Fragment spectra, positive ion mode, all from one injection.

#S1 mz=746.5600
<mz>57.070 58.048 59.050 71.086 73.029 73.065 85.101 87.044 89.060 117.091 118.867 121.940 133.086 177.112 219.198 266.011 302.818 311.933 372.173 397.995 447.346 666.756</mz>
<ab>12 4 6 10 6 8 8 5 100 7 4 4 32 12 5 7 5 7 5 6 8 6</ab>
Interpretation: Ion C37H80NO13+, likely [M+NH4]+ of C37H76O13; structure open. Retention time: 4.8 min.
Ranked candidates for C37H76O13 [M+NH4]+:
- CCCCCCCCCCCCCOCCOCCOCCOCCOCCOCCOCCOCCOCCOCCOCCOCCO (0.46)
- CC(C)CCCCCCCCCCOCCOCCOCCOCCOCCOCCOCCOCCOCCOCCOCCOCCO (0.04)
- other (0.50)

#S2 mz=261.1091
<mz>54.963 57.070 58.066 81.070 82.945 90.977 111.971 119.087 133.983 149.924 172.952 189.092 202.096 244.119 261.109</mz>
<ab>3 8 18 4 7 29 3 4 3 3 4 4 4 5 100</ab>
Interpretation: Best ion formula, uncertain: C13H18NaO4+. This ion alone may not settle the call. Retention time: 4.8 min.

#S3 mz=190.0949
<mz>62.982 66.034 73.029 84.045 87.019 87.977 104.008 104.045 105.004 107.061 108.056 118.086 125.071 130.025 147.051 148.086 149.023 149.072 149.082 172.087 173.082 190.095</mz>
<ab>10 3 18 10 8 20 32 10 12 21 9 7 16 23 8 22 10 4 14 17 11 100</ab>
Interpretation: Low-mass fragments fit 118.086 C5H12NO2+, 84.045 C4H6NO+, 66.034 C4H4N+. Retention time: 4.8 min.

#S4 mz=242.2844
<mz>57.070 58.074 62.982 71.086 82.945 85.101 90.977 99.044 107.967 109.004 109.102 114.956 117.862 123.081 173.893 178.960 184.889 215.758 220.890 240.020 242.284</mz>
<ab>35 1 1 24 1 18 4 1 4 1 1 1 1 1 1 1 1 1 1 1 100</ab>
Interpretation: The ion is C16H36N+. A better scan would help confirm this. Retention time: 4.8 min.

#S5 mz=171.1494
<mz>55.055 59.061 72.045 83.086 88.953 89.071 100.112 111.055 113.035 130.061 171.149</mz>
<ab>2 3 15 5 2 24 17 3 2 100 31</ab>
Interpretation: Ion C9H19N2O+, likely [M+H]+ of C9H18N2O; structure open. Much of the strong signal is not assigned to this ion. Retention time: 4.8 min.

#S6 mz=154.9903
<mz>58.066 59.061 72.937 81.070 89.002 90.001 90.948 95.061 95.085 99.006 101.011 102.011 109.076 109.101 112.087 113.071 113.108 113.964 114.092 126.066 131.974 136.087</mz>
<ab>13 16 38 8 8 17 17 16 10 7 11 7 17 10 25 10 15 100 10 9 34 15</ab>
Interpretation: Reads as iron adduct ion (FeC4H7N2O+). Retention time: 4.8 min.

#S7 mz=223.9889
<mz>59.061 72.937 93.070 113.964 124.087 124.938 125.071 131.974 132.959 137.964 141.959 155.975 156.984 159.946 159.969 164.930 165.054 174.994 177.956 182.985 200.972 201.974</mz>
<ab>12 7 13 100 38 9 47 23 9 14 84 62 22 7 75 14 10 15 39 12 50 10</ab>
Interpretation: Likely inorganic or metal-containing ion. Retention time: 4.9 min.

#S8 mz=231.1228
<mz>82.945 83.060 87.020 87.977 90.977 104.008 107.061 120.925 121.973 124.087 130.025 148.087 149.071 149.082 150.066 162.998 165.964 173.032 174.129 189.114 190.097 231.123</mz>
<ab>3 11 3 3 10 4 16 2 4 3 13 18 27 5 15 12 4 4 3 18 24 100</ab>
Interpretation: Best ion formula, uncertain: C12H15N4O+. A better scan would help confirm this. Retention time: 4.9 min.

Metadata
Instrument: Q Exactive
Method: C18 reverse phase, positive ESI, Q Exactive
Run type: blank
MassIVE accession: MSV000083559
